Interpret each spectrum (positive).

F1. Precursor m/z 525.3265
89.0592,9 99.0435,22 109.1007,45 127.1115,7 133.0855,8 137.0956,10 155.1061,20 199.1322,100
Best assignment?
Tentative composition C25H49O11+. This ion alone may not settle the call. tR 6.5 min.
Peak assignments: 89.0592 C4H9O2+; 99.0435 C5H7O2+; 109.1007 C8H13+; 127.1115 C8H15O+; 137.0956 C9H13O+; 155.1061 C9H15O2+; 199.1322 C11H19O3+

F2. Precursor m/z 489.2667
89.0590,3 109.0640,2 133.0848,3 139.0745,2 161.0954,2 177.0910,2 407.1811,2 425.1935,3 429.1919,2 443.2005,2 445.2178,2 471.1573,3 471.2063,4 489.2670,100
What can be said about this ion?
Fragments with one fitting formula: 109.0640 C7H9O+, 89.0590 C4H9O2+. Possible markers: 89.0590 (polyethylene glycol unit). Formula: undetermined. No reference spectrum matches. tR 5.7 min.

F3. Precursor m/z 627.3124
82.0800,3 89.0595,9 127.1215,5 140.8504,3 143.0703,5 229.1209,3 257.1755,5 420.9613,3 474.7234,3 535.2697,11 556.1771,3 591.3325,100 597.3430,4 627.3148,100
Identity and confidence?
Precursor loses HCl to 591.3325. Fragments with one fitting formula: 89.0595 C4H9O2+. Formula: undetermined. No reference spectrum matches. tR 7.4 min.

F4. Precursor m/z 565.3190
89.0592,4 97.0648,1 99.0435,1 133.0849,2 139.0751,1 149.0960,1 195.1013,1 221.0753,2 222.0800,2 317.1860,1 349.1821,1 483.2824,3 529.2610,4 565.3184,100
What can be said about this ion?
The ion is C25H50NaO12+. This ion alone may not settle the call. tR 6.4 min.

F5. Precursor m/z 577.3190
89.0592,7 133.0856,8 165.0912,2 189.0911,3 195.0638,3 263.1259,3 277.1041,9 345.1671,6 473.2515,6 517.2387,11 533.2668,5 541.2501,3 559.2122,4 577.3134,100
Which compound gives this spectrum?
Fragments with one fitting formula: 89.0592 C4H9O2+. Possible markers: 89.0592 (polyethylene glycol unit). Formula: undetermined. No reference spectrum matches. tR 5.9 min.

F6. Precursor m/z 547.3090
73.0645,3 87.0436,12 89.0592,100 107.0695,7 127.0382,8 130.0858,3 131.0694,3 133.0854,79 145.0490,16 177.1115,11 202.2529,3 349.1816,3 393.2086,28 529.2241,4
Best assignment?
Fragments with one fitting formula: 145.0490 C6H9O4+, 127.0382 C6H7O3+, 107.0695 C4H11O3+, 89.0592 C4H9O2+, 87.0436 C4H7O2+. Possible markers: 89.0592 (polyethylene glycol unit). Formula candidates: C25H48NaO11+ (83% of fragment height). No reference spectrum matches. tR 6.1 min.

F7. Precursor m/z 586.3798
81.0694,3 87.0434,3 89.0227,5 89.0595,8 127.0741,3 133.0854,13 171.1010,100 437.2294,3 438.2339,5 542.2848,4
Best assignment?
Fragments with one fitting formula: 171.1010 C9H15O3+, 89.0595 C4H9O2+, 89.0227 C3H5O3+. Formula: undetermined. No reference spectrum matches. tR 5.2 min.

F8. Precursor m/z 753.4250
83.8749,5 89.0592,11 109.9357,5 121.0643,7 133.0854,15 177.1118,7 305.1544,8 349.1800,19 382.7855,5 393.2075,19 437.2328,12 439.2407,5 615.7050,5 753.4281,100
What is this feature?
Fragments with one fitting formula: 121.0643 C8H9O+, 89.0592 C4H9O2+. Possible markers: 89.0592 (polyethylene glycol unit). Formula: undetermined. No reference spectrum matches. tR 7.4 min.

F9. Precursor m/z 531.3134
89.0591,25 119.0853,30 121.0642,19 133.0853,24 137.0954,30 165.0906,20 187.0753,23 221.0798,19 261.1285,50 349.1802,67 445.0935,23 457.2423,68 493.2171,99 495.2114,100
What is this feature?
Fragments with one fitting formula: 165.0906 C10H13O2+, 137.0954 C9H13O+, 121.0642 C8H9O+, 119.0853 C9H11+, 89.0591 C4H9O2+. Possible markers: 89.0591 (polyethylene glycol unit). Formula: undetermined. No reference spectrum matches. tR 7.3 min.

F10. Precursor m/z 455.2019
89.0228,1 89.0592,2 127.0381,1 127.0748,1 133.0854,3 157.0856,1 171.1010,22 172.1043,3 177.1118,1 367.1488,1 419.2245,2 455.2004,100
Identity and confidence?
[M+Na]+ of C18H37ClO9; best candidate, uncertain: OCCOCCOCCOCCOCCOCCOCCOCCOCCCl. This ion alone may not settle the call. tR 4.8 min.
Peak assignments: 89.0228 C3H5O3+; 89.0592 C4H9O2+; 127.0381 C6H7O3+; 157.0856 C8H13O3+; 171.1010 C9H15O3+; 455.2004 C18H37ClNaO9+ precursor

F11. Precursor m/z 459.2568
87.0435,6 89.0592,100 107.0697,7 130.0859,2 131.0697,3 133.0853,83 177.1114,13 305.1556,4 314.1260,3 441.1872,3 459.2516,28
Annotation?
Fragments with one fitting formula: 107.0697 C4H11O3+, 89.0592 C4H9O2+, 87.0435 C4H7O2+. Possible markers: 89.0592 (polyethylene glycol unit). Formula candidates: C21H40NaO9+ (75% of fragment height). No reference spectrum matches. tR 5.9 min.

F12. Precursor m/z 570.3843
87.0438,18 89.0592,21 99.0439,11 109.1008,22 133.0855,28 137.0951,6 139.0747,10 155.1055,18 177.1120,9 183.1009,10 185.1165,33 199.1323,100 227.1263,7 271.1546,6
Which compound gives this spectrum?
Tentative composition C27H56NO11+. This ion alone may not settle the call. tR 6.5 min.
Peak assignments: 87.0438 C4H7O2+; 89.0592 C4H9O2+; 99.0439 C5H7O2+; 109.1008 C8H13+; 137.0951 C9H13O+; 139.0747 C8H11O2+; 155.1055 C9H15O2+; 177.1120 C8H17O4+; 183.1009 C10H15O3+; 185.1165 C10H17O3+; 199.1323 C11H19O3+; 227.1263 C12H19O4+

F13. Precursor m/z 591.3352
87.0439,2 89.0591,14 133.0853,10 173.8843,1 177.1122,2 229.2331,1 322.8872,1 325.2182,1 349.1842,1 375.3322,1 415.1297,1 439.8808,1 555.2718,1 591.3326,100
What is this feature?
Tentative composition C27H52NaO12+. This ion alone may not settle the call. tR 6.7 min.
Peak assignments: 87.0439 C4H7O2+; 89.0591 C4H9O2+; 177.1122 C8H17O4+; 349.1842 C16H29O8+; 591.3326 C27H52NaO12+ precursor

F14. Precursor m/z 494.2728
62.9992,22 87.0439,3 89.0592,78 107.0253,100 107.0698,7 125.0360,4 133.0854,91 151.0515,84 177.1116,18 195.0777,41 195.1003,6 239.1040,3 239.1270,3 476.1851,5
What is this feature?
[M+NH4]+ of C20H41ClO10; best candidate, uncertain: OCCOCCOCCOCCOCCOCCOCCOCCOCCOCCCl. Likely class: Organooxygen compounds. tR 4.9 min.
Peak assignments: 62.9992 C2H4Cl+; 89.0592 C4H9O2+; 107.0253 C4H8ClO+; 107.0698 C4H11O3+; 125.0360 C4H10ClO2+; 151.0515 C6H12ClO2+; 177.1116 C8H17O4+; 195.0777 C8H16ClO3+; 195.1003 C11H15O3+
Ranked candidates for C20H41ClO10 [M+NH4]+: 0.64 OCCOCCOCCOCCOCCOCCOCCOCCOCCOCCCl; 0.36 something else

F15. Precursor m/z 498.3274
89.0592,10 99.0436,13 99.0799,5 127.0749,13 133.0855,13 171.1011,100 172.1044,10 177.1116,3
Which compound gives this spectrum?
Formula candidates: C23H48NO10+ (91% of fragment height). Top candidate: [M+NH4]+ of C23H44O10. If C23H48NO10+: fragment formulas: 171.1011 C9H15O3+, 127.0749 C7H11O2+, 99.0799 C6H11O+, 99.0436 C5H7O2+, 89.0592 C4H9O2+. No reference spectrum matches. tR 5.2 min.

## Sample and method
Source given for the study: environmental samples
MS platform: LTQ Orbitrap Elite
This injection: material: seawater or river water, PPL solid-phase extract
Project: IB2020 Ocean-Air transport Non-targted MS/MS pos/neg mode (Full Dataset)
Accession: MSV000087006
